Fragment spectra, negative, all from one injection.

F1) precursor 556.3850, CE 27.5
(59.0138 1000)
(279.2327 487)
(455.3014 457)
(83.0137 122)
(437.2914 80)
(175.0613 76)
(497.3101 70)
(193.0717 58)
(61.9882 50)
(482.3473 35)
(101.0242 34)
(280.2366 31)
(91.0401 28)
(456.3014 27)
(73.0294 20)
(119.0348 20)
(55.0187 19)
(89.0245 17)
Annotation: By mass alone: 83.0137 C4H3O2-, 59.0138 C2H3O2-.

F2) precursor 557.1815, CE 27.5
(557.1815 1000) [precursor]
(256.0745 99) [C15H12O4-•]
(542.1599 97) [C31H26O9-•]
(241.0516 82) [C14H9O4-]
(61.9882 72)
(285.0765 60)
(115.0551 58) [C9H7-]
(483.1823 56) [C30H27O6- (loss of C2H2O3)]
(524.1479 55) [C31H24O8-•]
(213.0551 50)
(187.0395 49)
(539.1740 49) [C32H27O8- (loss of H2O)]
(527.1358 42) [C30H23O9- (loss of C2H6)]
(481.1283 38)
(509.1241 38) [C30H21O8- (loss of C2H8O)]
(499.1400 36) [C29H23O8- (loss of C3H6O)]
(266.0560 32)
(242.0589 29) [C14H10O4-•]
Annotation: Tentative composition C32H29O9-.

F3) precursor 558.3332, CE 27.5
(283.2641 1000) [C18H35O2-]
(508.3405 621)
(78.9591 195)
(224.0691 67) [C7H15NO5P-]
(284.2675 59)
(509.3434 47)
(168.0436 31)
(152.9958 26)
(70.0626 25)
(242.0786 15)
Annotation: Likely the lipid LPC 18:0 (C26H54NO7P, [M+Cl]-).

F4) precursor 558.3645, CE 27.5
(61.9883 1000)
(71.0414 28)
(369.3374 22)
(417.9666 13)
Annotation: Tentative composition C29H52NO9-. Class: Prenol lipids.

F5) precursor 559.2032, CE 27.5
(175.0247 1000) [C6H7O6-]
(115.0037 431) [C4H3O4-]
(87.0088 257) [C3H3O3-]
(71.0138 134) [C3H3O2-]
(59.0138 94) [C2H3O2-]
(176.0283 21)
(72.9931 16)
(73.0295 12)
(85.0294 12)
(113.0243 12)
Annotation: Tentative composition C25H35O14-.

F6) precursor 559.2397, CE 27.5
(88.9881 1000) [C2HO4-]
(60.9932 169) [CHO3-]
(61.9882 49)
(78.9589 28)
(112.9878 25)
(163.0412 20)
(59.0138 19)
(255.2323 19)
(256.2369 17)
(426.9141 17)
(93.0572 15)
Annotation: Tentative composition C26H39O13-.

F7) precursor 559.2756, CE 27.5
(59.0138 1000) [C2H3O2-]
(101.0244 463) [C4H5O3-]
(163.0612 432) [C6H11O5-]
(205.0717 425) [C8H13O6-]
(71.0138 405) [C3H3O2-]
(73.0295 285) [C3H5O2-]
(143.0350 223) [C6H7O4-]
(89.0245 218) [C3H5O3-]
(131.0350 185) [C5H7O4-]
(85.0295 177) [C4H5O2-]
(87.0088 162) [C3H3O3-]
(103.0402 150) [C4H7O3-]
(113.0245 144) [C5H5O3-]
(247.0822 131) [C10H15O7-]
(119.0351 105) [C4H7O4-]
(83.0139 81) [C4H3O2-]
(115.0402 77) [C5H7O3-]
(72.9931 64) [C2HO3-]
Annotation: Likely formula C27H44O12 ([M-H]-, ion C27H43O12-).

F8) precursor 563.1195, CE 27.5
(121.0296 1000) [C7H5O2-]
(179.0350 868) [C9H7O4-]
(61.9883 455)
(80.9651 56)
(475.1043 49) [C26H19O9- (loss of C3H4O3)]
(265.2170 37)
(563.1193 34) [precursor]
(59.0137 29)
(180.0379 27)
(181.0663 24)
(70.0605 22)
(122.0333 22)
(225.0554 17)
(313.0733 16)
(70.0565 14)
(78.9590 12)
(79.9575 12)
(277.2187 12)
Annotation: Tentative composition C29H23O12-.

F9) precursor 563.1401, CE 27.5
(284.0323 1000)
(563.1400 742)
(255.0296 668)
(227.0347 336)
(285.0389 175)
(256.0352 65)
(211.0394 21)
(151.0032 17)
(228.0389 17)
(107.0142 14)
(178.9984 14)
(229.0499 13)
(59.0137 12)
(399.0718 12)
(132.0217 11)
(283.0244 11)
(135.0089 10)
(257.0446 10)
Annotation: Composition C26H27O14-; not identified further.

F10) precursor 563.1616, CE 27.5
(563.1616 1000) [precursor]
(337.0930 407) [C16H17O8-]
(277.0716 402) [C14H13O6-]
(173.0091 371) [C6H5O6-]
(87.0088 334) [C3H3O3-]
(209.0819 198) [C11H13O4-]
(265.0715 146) [C13H13O6-]
(194.0584 136) [C10H10O4-•]
(262.0479 136)
(193.0871 130) [C11H13O3-]
(179.0352 120) [C9H7O4-]
(179.0711 117) [C10H11O3-]
(191.0352 106) [C10H7O4-]
(71.0138 101) [C3H3O2-]
(178.0635 99) [C10H10O3-•]
(161.0245 89) [C9H5O3-]
(247.0247 89) [C12H7O6-]
(249.0764 89)
Annotation: Tentative composition C23H31O16-.

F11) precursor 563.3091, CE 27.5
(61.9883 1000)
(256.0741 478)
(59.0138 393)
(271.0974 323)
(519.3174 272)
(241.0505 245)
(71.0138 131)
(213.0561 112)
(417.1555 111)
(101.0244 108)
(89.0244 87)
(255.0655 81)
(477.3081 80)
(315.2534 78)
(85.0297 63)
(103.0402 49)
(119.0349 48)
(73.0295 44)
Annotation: By mass alone: 101.0244 C4H5O3-, 89.0244 C3H5O3-, 85.0297 C4H5O2-, 71.0138 C3H3O2-, 59.0138 C2H3O2-. Formula candidates: C28H43N4O8- (93% of fragment height).

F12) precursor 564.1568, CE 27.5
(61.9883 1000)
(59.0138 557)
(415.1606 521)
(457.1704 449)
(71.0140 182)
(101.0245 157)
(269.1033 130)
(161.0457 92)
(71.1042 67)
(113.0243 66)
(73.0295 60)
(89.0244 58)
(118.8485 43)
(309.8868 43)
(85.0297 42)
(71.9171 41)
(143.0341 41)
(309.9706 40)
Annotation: By mass alone: 113.0243 C5H5O3-, 101.0245 C4H5O3-, 89.0244 C3H5O3-, 73.0295 C3H5O2-, 71.0140 C3H3O2-, 59.0138 C2H3O2-.

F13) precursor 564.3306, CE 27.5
(265.2170 1000)
(490.2938 636) [C24H45NO7P- (loss of C3H6O2)]
(59.0138 240) [C2H3O2-]
(78.9591 195) [O3P-]
(224.0692 79) [C7H15NO5P-]
(266.2204 61)
(491.2957 45)
(61.9884 41)
(168.0431 25)
(152.9955 20)
(242.0807 12)
Annotation: Composition C27H51NO9P-; not identified further. Class: Glycerophospholipids.

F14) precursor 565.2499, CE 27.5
(103.0038 1000) [C3H3O4-]
(75.0088 782) [C2H3O3-]
(61.9883 451)
(59.0138 264) [C2H3O2-]
(103.0402 107) [C4H7O3-]
(255.0657 89)
(71.0138 86) [C3H3O2-]
(237.0769 77) [C12H13O5-]
(256.0698 74)
(101.0244 72) [C4H5O3-]
(163.0401 68) [C9H7O3-]
(461.2388 55)
(257.0720 53)
(89.0245 49) [C3H5O3-]
(85.0295 42) [C4H5O2-]
(153.0558 37)
(113.0243 34)
(193.0504 28)
Annotation: Tentative composition C25H41O14-.

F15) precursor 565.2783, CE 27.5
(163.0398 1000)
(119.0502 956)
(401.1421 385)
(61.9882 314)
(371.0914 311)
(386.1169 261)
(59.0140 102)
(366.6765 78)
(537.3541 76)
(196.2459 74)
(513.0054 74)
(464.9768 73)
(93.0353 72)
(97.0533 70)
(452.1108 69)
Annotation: By mass alone: 119.0502 C8H7O-, 93.0353 C6H5O-, 59.0140 C2H3O2-.

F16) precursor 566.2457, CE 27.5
(61.9883 1000)
(59.0138 603) [C2H3O2-]
(88.9880 223) [C2HO4-]
(399.2387 188) [C21H35O7- (loss of C3H5NO7)]
(71.0139 72) [C3H3O2-]
(113.0245 47) [C5H5O3-]
(259.0971 45)
(177.0554 44) [C10H9O3-]
(89.0245 41) [C3H5O3-]
(162.0323 38)
(417.2490 38)
(101.0245 36)
(60.9931 33)
(85.0294 32)
(459.2586 26)
(73.0294 24)
(87.0088 19)
(161.0464 19)
Annotation: Tentative composition C24H40NO14-.

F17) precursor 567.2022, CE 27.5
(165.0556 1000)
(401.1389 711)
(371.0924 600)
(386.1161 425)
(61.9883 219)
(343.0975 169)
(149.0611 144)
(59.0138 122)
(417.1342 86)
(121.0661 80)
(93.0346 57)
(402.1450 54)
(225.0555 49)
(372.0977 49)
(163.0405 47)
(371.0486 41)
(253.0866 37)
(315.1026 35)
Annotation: Formula candidates: C26H35N2O10S- (97% of fragment height). Under C26H35N2O10S-: fragments: 401.1389 C17H25N2O7S-, 343.0975 C14H19N2O6S-, 165.0556 C9H9O3-, 163.0405 C9H7O3-, 149.0611 C9H9O2-, 121.0661 C8H9O-, 93.0346 C6H5O-, 59.0138 C2H3O2-.

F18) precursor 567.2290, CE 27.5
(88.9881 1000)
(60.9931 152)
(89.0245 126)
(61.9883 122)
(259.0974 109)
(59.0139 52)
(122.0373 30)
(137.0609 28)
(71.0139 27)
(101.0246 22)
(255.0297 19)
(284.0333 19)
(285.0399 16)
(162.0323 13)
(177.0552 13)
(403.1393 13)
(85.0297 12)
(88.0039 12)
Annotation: By mass alone: 89.0245 C3H5O3-, 59.0139 C2H3O2-. Formula candidates: C29H35N4O6S- (100% of fragment height).

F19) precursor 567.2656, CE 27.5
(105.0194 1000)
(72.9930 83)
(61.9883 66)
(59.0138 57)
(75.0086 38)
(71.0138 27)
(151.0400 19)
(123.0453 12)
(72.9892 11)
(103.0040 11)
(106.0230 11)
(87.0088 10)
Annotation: By mass alone: 105.0194 C3H5O4-, 72.9930 C2HO3-, 59.0138 C2H3O2-.

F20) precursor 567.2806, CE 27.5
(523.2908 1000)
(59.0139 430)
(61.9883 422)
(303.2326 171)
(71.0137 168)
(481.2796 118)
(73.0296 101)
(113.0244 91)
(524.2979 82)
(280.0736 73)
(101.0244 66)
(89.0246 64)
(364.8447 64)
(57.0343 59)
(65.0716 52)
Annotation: Composition C29H43O11-; not identified further.

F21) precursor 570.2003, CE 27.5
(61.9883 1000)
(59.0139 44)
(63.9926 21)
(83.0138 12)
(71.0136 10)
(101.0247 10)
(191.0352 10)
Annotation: Unassigned.

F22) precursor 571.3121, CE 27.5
(59.0138 1000) [C2H3O2-]
(529.3016 599) [C27H45O10- (loss of C2H2O)]
(71.0138 390) [C3H3O2-]
(101.0245 234) [C4H5O3-]
(85.0295 223) [C4H5O2-]
(161.0455 197) [C6H9O5-]
(383.2440 185) [C21H35O6- (loss of C8H12O5)]
(113.0245 153) [C5H5O3-]
(73.0295 143) [C3H5O2-]
(89.0244 78) [C3H5O3-]
(571.3125 73) [precursor]
(530.3052 65)
(99.0089 58) [C4H3O3-]
(83.0139 53) [C4H3O2-]
(87.0088 45) [C3H3O3-]
(143.0350 38)
(95.0138 33)
(159.0301 29)
Annotation: Likely formula C29H48O11 ([M-H]-, ion C29H47O11-).

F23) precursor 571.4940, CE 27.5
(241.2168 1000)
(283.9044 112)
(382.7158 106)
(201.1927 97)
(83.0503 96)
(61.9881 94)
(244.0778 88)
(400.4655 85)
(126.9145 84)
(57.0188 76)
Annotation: Tentative composition C34H67O6-.

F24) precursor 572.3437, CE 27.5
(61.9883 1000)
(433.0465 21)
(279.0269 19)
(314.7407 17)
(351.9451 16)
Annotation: Tentative composition C29H50NO10-.

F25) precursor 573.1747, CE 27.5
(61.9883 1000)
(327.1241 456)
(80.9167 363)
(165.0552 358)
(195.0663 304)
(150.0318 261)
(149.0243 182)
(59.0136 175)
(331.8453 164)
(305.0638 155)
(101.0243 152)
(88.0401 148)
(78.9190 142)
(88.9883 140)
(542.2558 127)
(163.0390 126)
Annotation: By mass alone: 149.0243 C8H5O3-, 101.0243 C4H5O3-, 88.0401 C3H6NO2-, 59.0136 C2H3O2-.

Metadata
Study organism: Arundina graminifolia
Instrument: Q Exactive
Dataset: Reference metabolome of Arundina graminifolia, several tissues, redundant spectra removed
